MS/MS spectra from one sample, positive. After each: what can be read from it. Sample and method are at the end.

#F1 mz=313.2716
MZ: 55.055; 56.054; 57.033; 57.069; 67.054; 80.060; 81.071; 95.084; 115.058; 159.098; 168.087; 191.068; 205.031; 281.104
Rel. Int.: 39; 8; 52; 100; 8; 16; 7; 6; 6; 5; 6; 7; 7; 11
annotation: C4H7+; -; C3H5O+; C4H9+; C5H7+; -; C6H9+; C7H11+; -; -; -; -; -; -
Call: Ion C19H37O3+, likely [M+H]+ of C19H36O3; structure open. (p = 0.82). Elutes at 2.8 min.

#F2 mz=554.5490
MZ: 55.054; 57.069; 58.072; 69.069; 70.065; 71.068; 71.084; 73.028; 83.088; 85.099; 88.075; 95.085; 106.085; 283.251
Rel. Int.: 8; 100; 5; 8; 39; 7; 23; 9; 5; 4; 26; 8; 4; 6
annotation: C4H7+; C4H9+; -; C5H9+; -; -; C5H11+; C3H5O2+; -; C6H13+; -; C7H11+; -; -
Call: Ion formula probably C35H72NO3+. (p = 0.88). Elutes at 2.8 min.

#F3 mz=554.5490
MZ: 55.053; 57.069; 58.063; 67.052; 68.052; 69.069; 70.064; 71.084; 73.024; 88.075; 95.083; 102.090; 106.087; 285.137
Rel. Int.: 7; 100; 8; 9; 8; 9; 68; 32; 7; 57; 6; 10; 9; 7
annotation: C4H7+; C4H9+; -; C5H7+; -; C5H9+; -; C5H11+; -; -; -; -; -; -
Call: Ion formula probably C35H72NO3+. (p = 0.88). Elutes at 2.8 min.

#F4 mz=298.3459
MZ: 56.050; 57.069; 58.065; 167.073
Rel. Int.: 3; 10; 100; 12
annotation: -; C4H9+; C3H8N+; -
Call: Ion formula probably C20H44N+. Likely class: Organonitrogen compounds. (p = 0.88). Elutes at 2.8 min.

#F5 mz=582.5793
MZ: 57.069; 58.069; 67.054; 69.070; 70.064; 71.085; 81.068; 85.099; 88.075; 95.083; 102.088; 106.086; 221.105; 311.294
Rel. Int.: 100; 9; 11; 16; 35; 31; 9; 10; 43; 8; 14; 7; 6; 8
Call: Ranked ion formulas (unconfirmed): C37H76NO3+, score 0.71. Top candidate: [M+H]+ of C37H75NO3. Under C37H76NO3+: assigned ions: 311.294 C20H39O2+, 106.086 C4H12NO2+, 88.075 C4H10NO+, 85.099 C6H13+, 71.085 C5H11+, 70.064 C4H8N+, 69.070 C5H9+, 67.054 C5H7+, 57.069 C4H9+. Elutes at 2.8 min.

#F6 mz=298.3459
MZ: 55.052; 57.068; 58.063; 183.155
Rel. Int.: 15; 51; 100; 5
annotation: -; C4H9+; C3H8N+; -
Call: Ion formula C20H44N+; adduct and structure open. Likely class: Organonitrogen compounds. This scan alone may not settle the call. (p = 0.96). Elutes at 2.8 min.

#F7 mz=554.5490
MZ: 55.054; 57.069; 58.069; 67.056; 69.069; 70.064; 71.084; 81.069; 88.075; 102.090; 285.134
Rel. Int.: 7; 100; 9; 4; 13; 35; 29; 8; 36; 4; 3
annotation: C4H7+; C4H9+; -; -; C5H9+; -; C5H11+; C6H9+; -; -; -
Call: Ion formula probably C35H72NO3+. (p = 0.88). Elutes at 2.7 min.

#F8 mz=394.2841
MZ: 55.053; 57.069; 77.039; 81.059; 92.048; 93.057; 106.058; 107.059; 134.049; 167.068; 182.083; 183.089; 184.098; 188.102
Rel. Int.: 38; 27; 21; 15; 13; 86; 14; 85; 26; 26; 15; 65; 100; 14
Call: Fragments with one fitting formula: 57.069 C4H9+, 55.053 C4H7+. Elutes at 2.7 min.

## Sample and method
Organism: Antarctic bacteria
Acquired on: Agilent QTOF
Study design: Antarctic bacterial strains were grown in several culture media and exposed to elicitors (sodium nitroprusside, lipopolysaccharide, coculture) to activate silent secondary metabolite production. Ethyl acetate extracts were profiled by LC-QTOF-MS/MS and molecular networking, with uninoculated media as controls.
Sample: medium: CGA
Project: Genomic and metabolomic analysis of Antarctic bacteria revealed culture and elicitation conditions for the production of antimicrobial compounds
